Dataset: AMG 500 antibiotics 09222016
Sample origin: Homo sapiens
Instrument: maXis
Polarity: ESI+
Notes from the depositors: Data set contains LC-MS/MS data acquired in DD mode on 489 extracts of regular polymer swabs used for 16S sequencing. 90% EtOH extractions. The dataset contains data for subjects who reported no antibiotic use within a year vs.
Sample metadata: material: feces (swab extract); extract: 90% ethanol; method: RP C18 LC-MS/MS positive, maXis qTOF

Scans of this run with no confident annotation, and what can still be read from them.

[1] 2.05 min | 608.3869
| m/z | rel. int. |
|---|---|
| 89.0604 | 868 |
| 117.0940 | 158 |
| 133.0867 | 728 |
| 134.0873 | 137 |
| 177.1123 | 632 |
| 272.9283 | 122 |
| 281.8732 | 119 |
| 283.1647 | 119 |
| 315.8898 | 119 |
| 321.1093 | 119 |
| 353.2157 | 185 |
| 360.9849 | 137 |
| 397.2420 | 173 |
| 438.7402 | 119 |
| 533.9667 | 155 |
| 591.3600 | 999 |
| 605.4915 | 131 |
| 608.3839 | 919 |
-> [M+NH4]+ of C26H54O14, probably HO-PEG13-OH, OCCOCCOCCOCCOCCOCCOCCOCCOCCOCCOCCOCCOCCO.

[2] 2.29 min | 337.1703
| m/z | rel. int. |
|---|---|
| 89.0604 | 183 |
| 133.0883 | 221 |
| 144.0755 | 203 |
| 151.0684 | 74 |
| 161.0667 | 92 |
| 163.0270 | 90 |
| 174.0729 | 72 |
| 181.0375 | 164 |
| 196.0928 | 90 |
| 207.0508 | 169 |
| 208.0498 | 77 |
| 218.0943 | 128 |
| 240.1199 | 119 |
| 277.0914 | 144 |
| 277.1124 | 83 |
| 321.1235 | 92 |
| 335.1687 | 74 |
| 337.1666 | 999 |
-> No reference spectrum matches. No confident formula. Low-mass fragments fit 144.0755 C5H10N3O2+, 89.0604 C4H9O2+. Commonly read as 89.0604 (polyethylene glycol unit), though other structures fit.

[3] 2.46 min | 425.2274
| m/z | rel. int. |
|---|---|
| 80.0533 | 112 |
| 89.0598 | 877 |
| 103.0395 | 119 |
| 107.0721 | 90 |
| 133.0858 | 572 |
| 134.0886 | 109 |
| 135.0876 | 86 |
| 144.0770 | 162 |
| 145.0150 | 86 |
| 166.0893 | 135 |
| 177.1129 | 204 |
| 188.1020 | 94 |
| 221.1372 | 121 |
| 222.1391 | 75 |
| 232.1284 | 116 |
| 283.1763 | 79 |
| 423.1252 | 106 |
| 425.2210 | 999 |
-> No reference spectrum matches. No confident formula. Low-mass fragments fit 133.0858 C6H13O3+, 103.0395 C4H7O3+, 89.0598 C4H9O2+. Commonly read as 133.0858 (polyethylene glycol unit), 89.0598 (polyethylene glycol unit), though other structures fit.
